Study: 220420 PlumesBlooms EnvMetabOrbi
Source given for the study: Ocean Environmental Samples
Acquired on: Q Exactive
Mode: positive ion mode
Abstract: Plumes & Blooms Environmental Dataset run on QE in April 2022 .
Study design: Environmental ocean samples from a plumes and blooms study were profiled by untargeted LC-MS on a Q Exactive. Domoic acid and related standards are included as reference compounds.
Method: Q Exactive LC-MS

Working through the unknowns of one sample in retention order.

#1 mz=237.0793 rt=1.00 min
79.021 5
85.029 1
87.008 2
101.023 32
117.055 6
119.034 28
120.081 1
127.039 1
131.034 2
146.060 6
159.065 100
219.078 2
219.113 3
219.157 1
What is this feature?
Tentative formulas, best first: C9H17O5S+ 0.83. The first would be C9H16O5S as [M+H]+. Assuming C9H17O5S+: assigned ions: 159.065 C7H11O4+, 119.034 C4H7O4+, 117.055 C5H9O3+, 101.023 C4H5O3+, 79.021 C2H7OS+. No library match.

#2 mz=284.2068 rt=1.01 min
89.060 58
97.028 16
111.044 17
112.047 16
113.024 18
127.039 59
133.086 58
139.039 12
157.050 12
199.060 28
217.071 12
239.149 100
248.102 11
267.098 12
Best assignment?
Ion C12H30NO6+, likely [M+NH4]+ of C12H26O6; structure open. Confidence 0.88.
Peak assignments: m/z 239.149 C10H23O6+ (C2H7N lost); m/z 133.086 C6H13O3+ (C6H17NO3 lost); m/z 127.039 C6H7O3+ (C6H23NO3 lost); m/z 113.024 C5H5O3+ (C7H25NO3 lost); m/z 111.044 C6H7O2+ (C6H23NO4 lost); m/z 97.028 C5H5O2+ (C7H25NO4 lost); m/z 89.060 C4H9O2+ (C8H21NO4 lost)

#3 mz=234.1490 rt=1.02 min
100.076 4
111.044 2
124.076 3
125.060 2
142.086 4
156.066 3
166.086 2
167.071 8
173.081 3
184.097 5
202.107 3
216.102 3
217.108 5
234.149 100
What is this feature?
Best ion formula, uncertain: C14H20NO2+. Confidence 0.66.
Peak assignments: m/z 234.149 precursor; m/z 166.086 C9H12NO2+ (C5H8 lost); m/z 142.086 C7H12NO2+ (C7H8 lost); m/z 125.060 C7H9O2+ (C7H11N lost); m/z 124.076 C7H10NO+ (C7H10O lost); m/z 111.044 C6H7O2+ (C8H13N lost); m/z 100.076 C5H10NO+ (C9H10O lost)

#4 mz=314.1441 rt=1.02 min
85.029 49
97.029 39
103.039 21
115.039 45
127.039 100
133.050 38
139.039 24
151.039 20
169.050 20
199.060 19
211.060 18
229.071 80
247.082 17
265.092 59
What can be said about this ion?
[M+NH4]+ of C11H20O9; a weak lead is COC(=O)C1(OC)CC(O)C(O)C(C(O)C(O)CO)O1 or something close to it. Likely class: Organooxygen compounds. Confidence 0.50.
Ranked candidates for C11H20O9 [M+NH4]+: COC(=O)C1(OC)CC(O)C(O)C(C(O)C(O)CO)O1: 0.20; something else: 0.80
Peak assignments: m/z 265.092 C10H17O8+ (CH7NO lost); m/z 247.082 C10H15O7+ (CH9NO2 lost); m/z 229.071 C10H13O6+ (CH11NO3 lost); m/z 211.060 C10H11O5+ (CH13NO4 lost); m/z 199.060 C9H11O5+ (C2H13NO4 lost); m/z 169.050 C8H9O4+ (C3H15NO5 lost); m/z 151.039 C8H7O3+ (C3H17NO6 lost); m/z 139.039 C7H7O3+ (C4H17NO6 lost); m/z 133.050 C5H9O4+ (C6H15NO5 lost); m/z 127.039 C6H7O3+ (C5H17NO6 lost); m/z 115.039 C5H7O3+ (C6H17NO6 lost); m/z 103.039 C4H7O3+; m/z 97.029 C5H5O2+; m/z 85.029 C4H5O2+

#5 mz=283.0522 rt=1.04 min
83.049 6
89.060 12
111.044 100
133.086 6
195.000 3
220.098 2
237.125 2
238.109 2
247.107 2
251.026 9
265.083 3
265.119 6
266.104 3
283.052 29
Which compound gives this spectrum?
Tentative formulas, best first: C17H12ClO2+ 0.88. Assuming C17H12ClO2+: fragment formulas: 251.026 C16H8ClO+, 111.044 C6H7O2+, 83.049 C5H7O+. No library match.

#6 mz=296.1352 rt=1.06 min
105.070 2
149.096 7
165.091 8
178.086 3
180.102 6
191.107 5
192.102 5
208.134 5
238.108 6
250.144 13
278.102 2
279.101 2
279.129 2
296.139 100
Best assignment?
Small ions: 165.091 C10H13O2+, 149.096 C10H13O+, 105.070 C8H9+. No confident formula. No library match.

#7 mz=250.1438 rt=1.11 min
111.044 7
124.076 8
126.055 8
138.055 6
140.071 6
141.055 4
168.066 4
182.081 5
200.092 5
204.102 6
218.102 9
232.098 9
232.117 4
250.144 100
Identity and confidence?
Ion formula C14H20NO3+; adduct and structure open. Confidence 1.00.
Peak assignments: m/z 250.144 precursor; m/z 204.102 C12H14NO2+ (C2H6O lost); m/z 182.081 C9H12NO3+ (C5H8 lost); m/z 168.066 C8H10NO3+ (C6H10 lost); m/z 141.055 C7H9O3+ (C7H11N lost); m/z 140.071 C7H10NO2+ (C7H10O lost); m/z 138.055 C7H8NO2+ (C7H12O lost); m/z 126.055 C6H8NO2+ (C8H12O lost); m/z 124.076 C7H10NO+ (C7H10O2 lost); m/z 111.044 C6H7O2+ (C8H13NO lost)

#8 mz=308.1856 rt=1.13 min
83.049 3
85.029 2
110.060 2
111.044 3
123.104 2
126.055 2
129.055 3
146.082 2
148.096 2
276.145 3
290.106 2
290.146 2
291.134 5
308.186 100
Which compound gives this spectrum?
Best ion formula, uncertain: C17H26NO4+. The call may need more than this one scan. Confidence 0.64.
Peak assignments: m/z 308.186 precursor; m/z 129.055 C6H9O3+ (C11H17NO lost); m/z 111.044 C6H7O2+ (C11H19NO2 lost); m/z 85.029 C4H5O2+; m/z 83.049 C5H7O+

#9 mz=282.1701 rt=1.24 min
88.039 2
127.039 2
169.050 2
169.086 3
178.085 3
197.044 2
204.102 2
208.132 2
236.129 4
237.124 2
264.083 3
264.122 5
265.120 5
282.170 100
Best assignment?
Ion C15H24NO4+, likely [M+H]+ of C15H23NO4; structure open. Confidence 0.81.
Peak assignments: m/z 282.170 precursor; m/z 236.129 C13H18NO3+ (C2H6O lost); m/z 204.102 C12H14NO2+ (C3H10O2 lost); m/z 169.086 C9H13O3+ (C6H11NO lost); m/z 169.050 C8H9O4+ (C7H15N lost); m/z 127.039 C6H7O3+ (C9H17NO lost); m/z 88.039 C3H6NO2+ (C12H18O2 lost)

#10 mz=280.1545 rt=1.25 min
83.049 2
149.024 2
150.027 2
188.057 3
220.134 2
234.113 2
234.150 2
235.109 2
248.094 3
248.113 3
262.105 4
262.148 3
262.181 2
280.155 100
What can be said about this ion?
Best ion formula, uncertain: C15H22NO4+. Confidence 0.90.
Peak assignments: m/z 280.155 precursor; m/z 234.150 C14H20NO2+ (CH2O2 lost); m/z 234.113 C13H16NO3+ (C2H6O lost); m/z 220.134 C13H18NO2+ (C2H4O2 lost); m/z 149.024 C8H5O3+ (C7H17NO lost); m/z 83.049 C5H7O+ (C10H15NO3 lost)

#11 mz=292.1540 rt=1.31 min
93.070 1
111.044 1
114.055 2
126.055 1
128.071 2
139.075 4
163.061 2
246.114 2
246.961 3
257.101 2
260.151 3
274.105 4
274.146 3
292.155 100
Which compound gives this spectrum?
Ion formula C16H22NO4+; adduct and structure open. A better scan would help confirm this. Confidence 0.95.
Peak assignments: m/z 292.155 precursor; m/z 246.114 C14H16NO3+ (C2H6O lost); m/z 139.075 C8H11O2+ (C8H11NO2 lost); m/z 128.071 C6H10NO2+ (C10H12O2 lost); m/z 126.055 C6H8NO2+ (C10H14O2 lost); m/z 114.055 C5H8NO2+ (C11H14O2 lost); m/z 111.044 C6H7O2+ (C10H15NO2 lost); m/z 93.070 C7H9+ (C9H13NO4 lost)

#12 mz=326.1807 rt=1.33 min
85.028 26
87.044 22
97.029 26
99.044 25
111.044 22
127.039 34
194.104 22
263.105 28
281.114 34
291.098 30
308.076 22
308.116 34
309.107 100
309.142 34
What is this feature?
Small ions: 127.039 C6H7O3+, 111.044 C6H7O2+, 99.044 C5H7O2+, 97.029 C5H5O2+, 87.044 C4H7O2+, 85.028 C4H5O2+. No confident formula. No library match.

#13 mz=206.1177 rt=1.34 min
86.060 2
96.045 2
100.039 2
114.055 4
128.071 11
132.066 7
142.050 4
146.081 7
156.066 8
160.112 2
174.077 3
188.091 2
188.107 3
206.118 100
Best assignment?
Best ion formula, uncertain: C12H16NO2+. Confidence 0.75.
Peak assignments: m/z 206.118 precursor; m/z 188.107 C12H14NO+ (H2O lost); m/z 160.112 C11H14N+ (CH2O2 lost); m/z 128.071 C6H10NO2+ (C6H6 lost); m/z 114.055 C5H8NO2+ (C7H8 lost); m/z 100.039 C4H6NO2+ (C8H10 lost); m/z 96.045 C5H6NO+ (C7H10O lost); m/z 86.060 C4H8NO+ (C8H8O lost)

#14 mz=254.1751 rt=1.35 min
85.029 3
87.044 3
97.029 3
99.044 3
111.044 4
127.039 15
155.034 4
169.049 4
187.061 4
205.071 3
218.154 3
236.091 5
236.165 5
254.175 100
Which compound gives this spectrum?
Best ion formula, uncertain: C14H24NO3+. Confidence 0.65.
Peak assignments: m/z 254.175 precursor; m/z 236.165 C14H22NO2+ (H2O lost); m/z 218.154 C14H20NO+ (2 H2O lost); m/z 127.039 C6H7O3+ (C8H17N lost); m/z 111.044 C6H7O2+ (C8H17NO lost); m/z 99.044 C5H7O2+ (C9H17NO lost); m/z 97.029 C5H5O2+ (C9H19NO lost); m/z 87.044 C4H7O2+ (C10H17NO lost); m/z 85.029 C4H5O2+ (C10H19NO lost)

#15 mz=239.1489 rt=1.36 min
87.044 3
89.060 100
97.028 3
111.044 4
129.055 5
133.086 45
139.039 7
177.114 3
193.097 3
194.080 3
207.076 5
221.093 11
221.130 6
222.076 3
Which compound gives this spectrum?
Likely pentaethylene glycol, OCCOCCOCCOCCOCCO (C10H22O6, [M+H]+). Likely class: Organooxygen compounds. Confidence 0.77.
Ranked candidates for C10H22O6 [M+H]+: pentaethylene glycol, OCCOCCOCCOCCOCCO: 0.77; something else: 0.23
Peak assignments: m/z 133.086 C6H13O3+ from *CCOCCOCCO; m/z 129.055 C6H9O3+ (C4H14O3 lost); m/z 111.044 C6H7O2+ (C4H16O4 lost); m/z 89.060 C4H9O2+ from *CCOCCO

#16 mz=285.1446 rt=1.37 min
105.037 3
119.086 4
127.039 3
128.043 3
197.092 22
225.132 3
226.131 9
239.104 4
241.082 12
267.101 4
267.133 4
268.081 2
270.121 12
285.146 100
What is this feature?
Losses from the precursor: H2O to 267.133. Tentative formulas, best first: C13H21N2O5+ 0.90. The first would be C13H20N2O5 as [M+H]+. Assuming C13H21N2O5+: fragments: 241.082 C10H13N2O5+, 197.092 C9H13N2O3+, 127.039 C6H7O3+, 119.086 C9H11+. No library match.

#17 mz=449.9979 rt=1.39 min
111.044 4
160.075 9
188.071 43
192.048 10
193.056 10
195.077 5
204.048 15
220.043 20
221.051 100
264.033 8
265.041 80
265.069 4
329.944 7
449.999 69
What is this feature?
Tentative formulas, best first: C18H13ClN3O5S2+ 0.40. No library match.

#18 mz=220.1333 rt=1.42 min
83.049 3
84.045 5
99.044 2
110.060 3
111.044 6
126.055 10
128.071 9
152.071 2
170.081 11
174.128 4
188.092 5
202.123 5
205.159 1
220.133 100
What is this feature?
Ion C13H18NO2+, likely [M+H]+ of C13H17NO2; structure open. Confidence 0.79.
Peak assignments: m/z 220.133 precursor; m/z 202.123 C13H16NO+ (H2O lost); m/z 174.128 C12H16N+ (CH2O2 lost); m/z 152.071 C8H10NO2+ (C5H8 lost); m/z 128.071 C6H10NO2+ (C7H8 lost); m/z 126.055 C6H8NO2+ (C7H10 lost); m/z 111.044 C6H7O2+ (C7H11N lost); m/z 110.060 C6H8NO+ (C7H10O lost); m/z 99.044 C5H7O2+ (C8H11N lost); m/z 84.045 C4H6NO+ (C9H12O lost); m/z 83.049 C5H7O+ (C8H11NO lost)

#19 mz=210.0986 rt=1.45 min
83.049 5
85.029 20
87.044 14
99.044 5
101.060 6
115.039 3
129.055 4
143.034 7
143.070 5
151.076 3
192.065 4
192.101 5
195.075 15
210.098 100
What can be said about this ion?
Ion C8H12N5O2+, likely [M+H]+ of C8H11N5O2; structure open. Confidence 0.87.
Peak assignments: m/z 210.098 precursor; m/z 195.075 C7H9N5O2+•; m/z 192.065 C8H8N4O2+•; m/z 101.060 C5H9O2+ (C3H3N5 lost); m/z 99.044 C5H7O2+ (C3H5N5 lost); m/z 87.044 C4H7O2+ (C4H5N5 lost); m/z 85.029 C4H5O2+ (C4H7N5 lost); m/z 83.049 C5H7O+ (C3H5N5O lost)

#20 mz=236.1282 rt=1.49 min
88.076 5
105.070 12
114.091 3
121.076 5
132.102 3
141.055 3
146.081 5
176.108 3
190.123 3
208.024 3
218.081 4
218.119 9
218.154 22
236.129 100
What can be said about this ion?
Ion C13H18NO3+, likely [M+H]+ of C13H17NO3; structure open.

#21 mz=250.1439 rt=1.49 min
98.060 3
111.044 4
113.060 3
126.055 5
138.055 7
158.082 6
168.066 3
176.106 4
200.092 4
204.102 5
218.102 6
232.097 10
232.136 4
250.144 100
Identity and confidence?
Ion formula C14H20NO3+; adduct and structure open. Confidence 1.00.
Peak assignments: m/z 250.144 precursor; m/z 204.102 C12H14NO2+ (C2H6O lost); m/z 176.106 C11H14NO+ (C3H6O2 lost); m/z 168.066 C8H10NO3+ (C6H10 lost); m/z 158.082 C7H12NO3+ (C7H8 lost); m/z 138.055 C7H8NO2+ (C7H12O lost); m/z 126.055 C6H8NO2+ (C8H12O lost); m/z 113.060 C6H9O2+ (C8H11NO lost); m/z 111.044 C6H7O2+ (C8H13NO lost); m/z 98.060 C5H8NO+ (C9H12O2 lost)

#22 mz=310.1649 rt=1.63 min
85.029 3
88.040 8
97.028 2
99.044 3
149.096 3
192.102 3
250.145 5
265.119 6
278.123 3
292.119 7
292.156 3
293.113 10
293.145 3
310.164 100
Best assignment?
Best ion formula, uncertain: C16H24NO5+. Confidence 0.75.
Peak assignments: m/z 310.164 precursor; m/z 192.102 C11H14NO2+ (C5H10O3 lost); m/z 149.096 C10H13O+ (C6H11NO4 lost); m/z 99.044 C5H7O2+; m/z 97.028 C5H5O2+; m/z 88.040 C3H6NO2+; m/z 85.029 C4H5O2+

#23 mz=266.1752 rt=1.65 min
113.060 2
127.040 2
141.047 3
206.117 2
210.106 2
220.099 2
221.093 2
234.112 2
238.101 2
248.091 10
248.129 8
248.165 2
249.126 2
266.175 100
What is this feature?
Best ion formula, uncertain: C15H24NO3+. A better scan would help confirm this.

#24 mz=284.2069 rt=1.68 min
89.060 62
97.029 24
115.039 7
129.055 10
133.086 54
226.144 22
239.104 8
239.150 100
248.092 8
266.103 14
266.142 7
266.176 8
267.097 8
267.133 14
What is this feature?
Ion C12H30NO6+, likely [M+NH4]+ of C12H26O6; structure open. Likely class: Organooxygen compounds. A better scan would help confirm this. Confidence 0.86.
Ranked candidates for C12H26O6 [M+NH4]+: 3,6,9,12,15-Pentaoxaheptadecan-1-ol, CCOCCOCCOCCOCCOCCO: 0.49; something else: 0.51
Peak assignments: m/z 239.150 C10H23O6+ (C2H7N lost); m/z 133.086 C6H13O3+ (C6H17NO3 lost); m/z 129.055 C6H9O3+ (C6H21NO3 lost); m/z 115.039 C5H7O3+ (C7H23NO3 lost); m/z 97.029 C5H5O2+ (C7H25NO4 lost); m/z 89.060 C4H9O2+ (C8H21NO4 lost)

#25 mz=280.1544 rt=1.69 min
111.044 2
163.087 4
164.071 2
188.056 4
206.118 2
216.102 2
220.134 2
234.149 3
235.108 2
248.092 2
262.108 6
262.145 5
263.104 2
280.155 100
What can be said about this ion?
Ion formula C15H22NO4+; adduct and structure open. Confidence 0.91.
Peak assignments: m/z 280.155 precursor; m/z 262.145 C15H20NO3+ (H2O lost); m/z 234.149 C14H20NO2+ (CH2O2 lost); m/z 220.134 C13H18NO2+ (C2H4O2 lost); m/z 216.102 C13H14NO2+ (C2H8O2 lost); m/z 206.118 C12H16NO2+ (C3H6O2 lost); m/z 164.071 C9H10NO2+ (C6H12O2 lost); m/z 111.044 C6H7O2+ (C9H15NO2 lost)

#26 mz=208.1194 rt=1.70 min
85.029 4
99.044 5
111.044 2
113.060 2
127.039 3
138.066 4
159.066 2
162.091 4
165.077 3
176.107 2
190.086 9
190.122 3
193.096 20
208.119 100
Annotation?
Best ion formula, uncertain: C9H14N5O+. Confidence 0.67.
Ranked candidates for C9H13N5O [M+H]+: 2-(dimethylamino)-3,7-dimethylpurin-6-one, CN(C)c1nc(=O)c2c(ncn2C)n1C: 0.07; 2-(dimethylamino)-1,9-dimethylpurin-6-one, CN(C)c1nc2c(ncn2C)c(=O)n1C: 0.05; something else: 0.88
Peak assignments: m/z 208.119 precursor; m/z 193.096 C8H11N5O+•; m/z 190.086 C9H10N4O+•; m/z 165.077 C7H9N4O+ (C2H5N lost); m/z 138.066 C6H8N3O+ (C3H6N2 lost)

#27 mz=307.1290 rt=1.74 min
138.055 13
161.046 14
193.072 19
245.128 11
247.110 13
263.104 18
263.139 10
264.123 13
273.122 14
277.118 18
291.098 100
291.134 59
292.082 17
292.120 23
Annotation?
Best ion formula, uncertain: C15H19N2O5+. Confidence 0.56.
Peak assignments: m/z 291.098 C14H15N2O5+ (CH4 lost); m/z 277.118 C14H17N2O4+ (CH2O lost); m/z 264.123 C14H18NO4+ (HNCO lost); m/z 263.139 C14H19N2O3+ (CO2 lost); m/z 263.104 C13H15N2O4+ (C2H4O lost); m/z 245.128 C14H17N2O2+ (CH2O3 lost); m/z 138.055 C7H8NO2+ (C8H11NO3 lost)

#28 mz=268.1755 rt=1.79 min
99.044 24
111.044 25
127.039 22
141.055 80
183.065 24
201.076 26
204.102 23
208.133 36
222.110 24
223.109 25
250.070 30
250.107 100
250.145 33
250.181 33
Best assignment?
Best ion formula, uncertain: C11H26NO6+. The call may need more than this one scan.

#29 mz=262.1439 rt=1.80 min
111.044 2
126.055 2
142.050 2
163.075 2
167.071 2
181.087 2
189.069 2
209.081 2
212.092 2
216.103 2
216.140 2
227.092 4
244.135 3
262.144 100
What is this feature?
Best ion formula, uncertain: C15H20NO3+. Confidence 0.85.
Peak assignments: m/z 262.144 precursor; m/z 181.087 C10H13O3+ (C5H7N lost); m/z 167.071 C9H11O3+ (C6H9N lost); m/z 163.075 C10H11O2+ (C5H9NO lost); m/z 142.050 C6H8NO3+ (C9H12 lost); m/z 126.055 C6H8NO2+ (C9H12O lost); m/z 111.044 C6H7O2+ (C9H13NO lost)
